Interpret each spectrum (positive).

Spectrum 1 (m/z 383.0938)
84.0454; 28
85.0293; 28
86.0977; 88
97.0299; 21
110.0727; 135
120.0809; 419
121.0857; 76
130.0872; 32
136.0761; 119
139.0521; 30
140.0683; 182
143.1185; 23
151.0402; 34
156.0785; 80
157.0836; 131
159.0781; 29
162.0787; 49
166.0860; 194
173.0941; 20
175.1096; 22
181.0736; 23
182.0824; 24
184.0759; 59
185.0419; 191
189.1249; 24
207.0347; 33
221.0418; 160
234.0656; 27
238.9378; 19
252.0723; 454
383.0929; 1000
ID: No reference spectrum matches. No formula scored well. Losses from the precursor: C6H10O5 to 221.0418. By mass alone: 143.1185 C7H15N2O+, 136.0761 C8H10NO+, 130.0872 C6H12NO2+, 120.0809 C8H10N+, 85.0293 C4H5O2+. Commonly read as 136.0761 (tyrosine immonium), 120.0809 (phenylalanine immonium), though other structures fit. Eluted at 39 s.

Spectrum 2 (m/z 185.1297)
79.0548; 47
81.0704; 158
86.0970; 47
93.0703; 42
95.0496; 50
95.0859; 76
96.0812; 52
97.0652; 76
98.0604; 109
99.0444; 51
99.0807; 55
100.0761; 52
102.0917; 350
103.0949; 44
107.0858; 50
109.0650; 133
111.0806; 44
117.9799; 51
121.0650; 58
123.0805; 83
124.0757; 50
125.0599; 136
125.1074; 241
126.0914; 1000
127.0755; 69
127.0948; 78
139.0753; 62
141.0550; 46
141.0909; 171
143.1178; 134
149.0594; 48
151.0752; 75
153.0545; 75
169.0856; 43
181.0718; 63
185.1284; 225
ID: Likely formula C9H16N2O2 ([M+H]+, ion C9H17N2O2+). (p = 0.88). Eluted at 40 s.
Structure candidates for C9H16N2O2 [M+H]+, most likely first: N-[3-(2-oxopyrrolidin-1-yl)propyl]acetamide, CC(=O)NCCCN1CCCC1=O 10% | not listed 90%
Peak formulas, by exact mass: m/z 79.0548 C6H7+ | m/z 81.0704 C6H9+ | m/z 86.0970 C5H12N+ (C4H5NO2 lost) | m/z 93.0703 C7H9+ (C2H8N2O2 lost) | m/z 95.0496 C6H7O+ (C3H10N2O lost) | m/z 95.0859 C7H11+ (C2H6N2O2 lost) | m/z 96.0812 C6H10N+ (C3H7NO2 lost) | m/z 97.0652 C6H9O+ (C3H8N2O lost) | m/z 98.0604 C5H8NO+ (C4H9NO lost) | m/z 99.0444 C5H7O2+ (C4H10N2 lost) | m/z 99.0807 C6H11O+ (C3H6N2O lost) | m/z 100.0761 C5H10NO+ (C4H7NO lost) | m/z 102.0917 C5H12NO+ (C4H5NO lost) | m/z 107.0858 C8H11+ (CH6N2O2 lost) | m/z 109.0650 C7H9O+ (C2H8N2O lost) | m/z 111.0806 C7H11O+ (C2H6N2O lost) | m/z 121.0650 C8H9O+ (CH8N2O lost) | m/z 124.0757 C7H10NO+ (C2H7NO lost) | m/z 125.0599 C7H9O2+ (C2H8N2 lost) | m/z 125.1074 C7H13N2+ (C2H4O2 lost) | m/z 126.0914 C7H12NO+ (C2H5NO lost) | m/z 127.0755 C7H11O2+ (C2H6N2 lost) | m/z 139.0753 C8H11O2+ (CH6N2 lost) | m/z 141.0909 C8H13O2+ (CH4N2 lost) | m/z 143.1178 C7H15N2O+ (C2H2O lost) | m/z 185.1284 C9H17N2O2+ (precursor)

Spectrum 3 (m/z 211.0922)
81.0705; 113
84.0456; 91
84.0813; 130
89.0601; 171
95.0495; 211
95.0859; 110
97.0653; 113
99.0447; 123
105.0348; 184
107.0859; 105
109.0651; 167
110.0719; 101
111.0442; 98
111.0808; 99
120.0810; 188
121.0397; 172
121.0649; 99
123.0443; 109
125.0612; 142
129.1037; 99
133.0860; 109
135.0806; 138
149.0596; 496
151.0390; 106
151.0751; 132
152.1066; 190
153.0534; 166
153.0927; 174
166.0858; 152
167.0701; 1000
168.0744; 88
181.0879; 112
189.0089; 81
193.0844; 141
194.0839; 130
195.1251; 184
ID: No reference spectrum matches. No formula scored well. By mass alone: 133.0860 C6H13O3+, 111.0808 C7H11O+, 109.0651 C7H9O+, 107.0859 C8H11+, 97.0653 C6H9O+, 95.0859 C7H11+, 95.0495 C6H7O+, 84.0813 C5H10N+, 81.0705 C6H9+. Eluted at 40 s.

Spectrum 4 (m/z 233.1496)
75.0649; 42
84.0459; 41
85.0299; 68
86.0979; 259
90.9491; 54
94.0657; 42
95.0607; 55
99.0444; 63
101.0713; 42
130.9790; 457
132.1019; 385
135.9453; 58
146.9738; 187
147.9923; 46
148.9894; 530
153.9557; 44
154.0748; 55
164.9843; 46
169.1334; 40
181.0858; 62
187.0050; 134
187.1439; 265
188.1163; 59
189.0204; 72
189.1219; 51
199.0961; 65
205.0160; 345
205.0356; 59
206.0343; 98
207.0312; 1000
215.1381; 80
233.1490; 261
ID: Ion formula C10H21N2O4+; adduct and structure open. This scan alone may not settle the call. Much of the strong signal is not assigned to this ion. Eluted at 40 s.

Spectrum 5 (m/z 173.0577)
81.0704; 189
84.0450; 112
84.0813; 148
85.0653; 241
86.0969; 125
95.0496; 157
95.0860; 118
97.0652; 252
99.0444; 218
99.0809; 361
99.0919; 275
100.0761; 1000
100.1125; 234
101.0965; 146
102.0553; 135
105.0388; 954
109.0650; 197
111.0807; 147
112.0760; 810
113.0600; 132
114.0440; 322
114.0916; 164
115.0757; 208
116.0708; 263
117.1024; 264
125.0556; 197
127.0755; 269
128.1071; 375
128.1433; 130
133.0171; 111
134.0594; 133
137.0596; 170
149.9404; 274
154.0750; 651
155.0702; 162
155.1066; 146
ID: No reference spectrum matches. No formula scored well. Losses from the precursor: CH4S to 125.0556. By mass alone: 109.0650 C7H9O+, 102.0553 C4H8NO2+, 99.0444 C5H7O2+, 97.0652 C6H9O+, 95.0496 C6H7O+, 85.0653 C5H9O+, 84.0813 C5H10N+, 84.0450 C4H6NO+, 81.0704 C6H9+. Eluted at 41 s.

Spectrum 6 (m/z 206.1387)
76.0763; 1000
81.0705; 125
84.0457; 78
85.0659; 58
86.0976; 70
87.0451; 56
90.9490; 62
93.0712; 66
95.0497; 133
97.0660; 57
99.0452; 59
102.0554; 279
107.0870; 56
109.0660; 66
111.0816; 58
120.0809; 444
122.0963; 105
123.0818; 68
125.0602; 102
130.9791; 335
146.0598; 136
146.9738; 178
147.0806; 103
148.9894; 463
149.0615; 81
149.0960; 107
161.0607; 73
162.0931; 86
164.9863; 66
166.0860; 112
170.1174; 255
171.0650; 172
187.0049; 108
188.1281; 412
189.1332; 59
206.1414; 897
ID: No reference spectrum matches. No formula scored well. Losses from the precursor: H2O to 188.1281, 2 H2O to 170.1174. By mass alone: 102.0554 C4H8NO2+, 76.0763 C3H10NO+. Eluted at 41 s.

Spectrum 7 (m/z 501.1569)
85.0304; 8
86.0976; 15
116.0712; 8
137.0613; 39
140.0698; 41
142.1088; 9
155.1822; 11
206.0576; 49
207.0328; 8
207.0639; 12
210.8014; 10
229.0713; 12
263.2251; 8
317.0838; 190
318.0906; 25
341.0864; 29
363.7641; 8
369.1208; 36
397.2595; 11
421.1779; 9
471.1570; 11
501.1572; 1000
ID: Tentative composition C20H30NaO13+. This scan alone may not settle the call. (p = 0.86). Eluted at 41 s.
Structure candidates for C20H30O13 [M+Na]+, most likely first: Kelampayoside A, COc1cc(OC2OC(COC3OCC(O)(CO)C3O)C(O)C(O)C2O)cc(OC)c1OC 22% | not listed 78%
Peak formulas, by exact mass: m/z 206.0576 C11H10O4+• | m/z 229.0713 C10H13O6+ | m/z 317.0838 C11H18NaO9+ | m/z 341.0864 C15H17O9+ | m/z 501.1572 C20H30NaO13+ (precursor)

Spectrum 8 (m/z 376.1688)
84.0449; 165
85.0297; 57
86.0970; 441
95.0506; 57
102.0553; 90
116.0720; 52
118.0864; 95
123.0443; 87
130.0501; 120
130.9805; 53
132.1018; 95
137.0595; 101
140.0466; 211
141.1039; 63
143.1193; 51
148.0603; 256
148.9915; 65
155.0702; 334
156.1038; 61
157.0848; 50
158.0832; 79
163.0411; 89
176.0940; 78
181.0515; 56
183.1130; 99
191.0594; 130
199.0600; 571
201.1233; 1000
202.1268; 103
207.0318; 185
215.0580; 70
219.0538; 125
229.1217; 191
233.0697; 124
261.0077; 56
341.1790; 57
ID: Tentative composition C15H26N3O8+. This scan alone may not settle the call. (p = 0.61). Eluted at 42 s.
Peak formulas, by exact mass: m/z 84.0449 C4H6NO+ | m/z 86.0970 C5H12N+ | m/z 102.0553 C4H8NO2+ | m/z 118.0864 C5H12NO2+ | m/z 123.0443 C7H7O2+ | m/z 130.0501 C5H8NO3+ | m/z 132.1018 C6H14NO2+ | m/z 137.0595 C8H9O2+ | m/z 140.0466 C7H8O3+• | m/z 148.0603 C5H10NO4+ | m/z 155.0702 C8H11O3+ | m/z 183.1130 C9H15N2O2+ | m/z 191.0594 C13H7N2+ | m/z 199.0600 C9H11O5+ | m/z 201.1233 C9H17N2O3+ | m/z 229.1217 C13H15N3O+•

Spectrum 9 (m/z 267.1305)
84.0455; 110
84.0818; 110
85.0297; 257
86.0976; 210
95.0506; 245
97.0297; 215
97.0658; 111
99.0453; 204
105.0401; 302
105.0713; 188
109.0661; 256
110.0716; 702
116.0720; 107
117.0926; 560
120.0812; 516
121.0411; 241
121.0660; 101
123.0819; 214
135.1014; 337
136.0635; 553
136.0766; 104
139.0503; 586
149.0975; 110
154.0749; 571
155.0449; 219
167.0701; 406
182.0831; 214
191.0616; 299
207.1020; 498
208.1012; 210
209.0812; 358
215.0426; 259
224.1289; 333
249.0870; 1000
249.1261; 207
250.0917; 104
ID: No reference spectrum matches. No formula scored well. By mass alone: 135.1014 C6H15O3+. Eluted at 43 s.

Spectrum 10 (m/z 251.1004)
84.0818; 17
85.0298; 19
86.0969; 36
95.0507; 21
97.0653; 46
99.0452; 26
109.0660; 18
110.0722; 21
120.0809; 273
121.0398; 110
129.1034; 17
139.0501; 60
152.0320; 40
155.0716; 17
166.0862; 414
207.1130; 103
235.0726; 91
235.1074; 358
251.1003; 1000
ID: Tentative composition C10H16N2NaO4+. This ion alone may not settle the call. (p = 0.66). Eluted at 45 s.
Peak formulas, by exact mass: m/z 86.0969 C5H12N+ | m/z 97.0653 C6H9O+ | m/z 120.0809 C8H10N+ | m/z 121.0398 C6H5N2O+ | m/z 139.0501 C6H7N2O2+ | m/z 152.0320 C5H7NNaO3+ (C5H9NO lost) | m/z 166.0862 C9H12NO2+ (CH4NNaO2 lost) | m/z 251.1003 C10H16N2NaO4+ (precursor)

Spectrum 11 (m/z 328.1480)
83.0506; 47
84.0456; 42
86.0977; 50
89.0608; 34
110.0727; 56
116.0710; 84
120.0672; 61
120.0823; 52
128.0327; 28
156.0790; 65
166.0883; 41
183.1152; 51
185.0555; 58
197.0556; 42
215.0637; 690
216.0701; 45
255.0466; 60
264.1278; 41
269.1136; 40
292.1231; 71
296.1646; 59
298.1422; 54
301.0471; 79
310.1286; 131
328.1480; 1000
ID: Tentative composition C12H23N3NaO6+. (p = 0.51). Eluted at 45 s.
Peak formulas, by exact mass: m/z 116.0710 C5H10NO2+ | m/z 128.0327 C3H7NNaO3+ | m/z 185.0555 C7H9N2O4+ | m/z 215.0637 C6H12N2NaO5+ | m/z 269.1136 C12H17N2O5+ (H6NNaO lost) | m/z 328.1480 C12H23N3NaO6+ (precursor)

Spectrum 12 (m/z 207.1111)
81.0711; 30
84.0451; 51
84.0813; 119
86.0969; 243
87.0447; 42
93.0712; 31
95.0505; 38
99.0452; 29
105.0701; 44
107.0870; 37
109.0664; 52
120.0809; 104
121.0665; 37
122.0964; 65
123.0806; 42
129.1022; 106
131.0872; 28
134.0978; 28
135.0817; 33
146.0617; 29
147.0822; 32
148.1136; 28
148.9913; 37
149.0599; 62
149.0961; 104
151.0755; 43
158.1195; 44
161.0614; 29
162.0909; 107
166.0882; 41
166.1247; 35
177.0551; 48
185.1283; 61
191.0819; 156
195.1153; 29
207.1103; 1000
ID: Ion formula C9H16N2NaO2+; adduct and structure open. This ion alone may not settle the call. Eluted at 47 s.

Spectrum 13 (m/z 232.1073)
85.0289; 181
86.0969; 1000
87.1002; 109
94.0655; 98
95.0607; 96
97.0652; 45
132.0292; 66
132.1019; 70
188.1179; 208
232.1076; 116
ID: Tentative composition C12H14N3O2+. The call may need more than this one scan. Eluted at 47 s.

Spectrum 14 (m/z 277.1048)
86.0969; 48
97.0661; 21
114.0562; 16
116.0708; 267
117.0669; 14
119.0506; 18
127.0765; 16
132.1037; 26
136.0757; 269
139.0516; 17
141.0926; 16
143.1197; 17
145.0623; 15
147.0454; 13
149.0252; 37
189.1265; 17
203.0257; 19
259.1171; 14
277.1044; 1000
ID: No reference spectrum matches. No formula scored well. By mass alone: 116.0708 C5H10NO2+, 86.0969 C5H12N+. Commonly read as 86.0969 (leucine or isoleucine immonium), though other structures fit. Eluted at 48 s.

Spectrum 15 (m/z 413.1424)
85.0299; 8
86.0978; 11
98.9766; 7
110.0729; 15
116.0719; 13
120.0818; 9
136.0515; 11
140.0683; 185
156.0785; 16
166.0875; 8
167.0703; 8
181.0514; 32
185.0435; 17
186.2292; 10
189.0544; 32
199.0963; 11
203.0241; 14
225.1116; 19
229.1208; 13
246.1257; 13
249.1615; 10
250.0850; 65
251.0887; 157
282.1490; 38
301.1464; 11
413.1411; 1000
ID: Likely formula C17H26O10 ([M+Na]+, ion C17H26NaO10+). Eluted at 49 s.

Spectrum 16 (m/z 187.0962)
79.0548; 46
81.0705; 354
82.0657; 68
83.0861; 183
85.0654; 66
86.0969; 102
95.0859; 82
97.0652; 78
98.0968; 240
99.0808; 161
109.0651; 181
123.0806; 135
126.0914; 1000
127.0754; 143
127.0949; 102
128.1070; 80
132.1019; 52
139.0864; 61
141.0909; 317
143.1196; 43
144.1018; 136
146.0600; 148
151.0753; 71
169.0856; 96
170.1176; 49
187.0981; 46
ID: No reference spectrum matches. No formula scored well. Losses from the precursor: CH2O2 to 141.0909, C2H4O2 to 127.0754. By mass alone: 126.0914 C7H12NO+, 109.0651 C7H9O+, 99.0808 C6H11O+, 97.0652 C6H9O+, 95.0859 C7H11+, 85.0654 C5H9O+, 83.0861 C6H11+, 82.0657 C5H8N+, 81.0705 C6H9+. Eluted at 51 s.

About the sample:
Listed for the study as a whole: Homo sapiens, environmental samples
Mass spectrometer: Orbitrap (Q-Exactive)
Preparation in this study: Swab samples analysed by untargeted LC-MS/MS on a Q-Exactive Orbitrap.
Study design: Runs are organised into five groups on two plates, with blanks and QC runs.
Material: swab
